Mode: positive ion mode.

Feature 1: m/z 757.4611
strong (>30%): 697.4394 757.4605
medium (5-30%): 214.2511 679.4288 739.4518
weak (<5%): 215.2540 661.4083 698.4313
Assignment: Neutral losses: H2O to 739.4518, C2H4O2 to 697.4394. Formula candidates: C42H65N2O10+, score 0.65. Top candidate: [M+H]+ of C42H64N2O10. Assuming C42H65N2O10+: main product ions: 739.4518 C42H63N2O9+, 697.4394 C40H61N2O8+, 679.4288 C40H59N2O7+, 661.4083 C41H57O7+. tR 520 s.

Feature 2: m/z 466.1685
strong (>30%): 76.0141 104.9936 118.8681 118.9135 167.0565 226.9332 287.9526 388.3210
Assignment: Ion formula probably C21H25N5NaO6+. tR 524 s.

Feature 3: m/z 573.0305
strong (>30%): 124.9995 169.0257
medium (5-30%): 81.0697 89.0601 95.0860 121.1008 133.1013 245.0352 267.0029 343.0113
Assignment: Fragments with one fitting formula: 133.1013 C10H13+, 121.1008 C9H13+, 89.0601 C4H9O2+, 81.0697 C6H9+. tR 515 s.

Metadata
Source given for the study: environmental samples
Mass spectrometer: LTQ Orbitrap Elite
Run details: material: sea spray aerosol on filter
Study: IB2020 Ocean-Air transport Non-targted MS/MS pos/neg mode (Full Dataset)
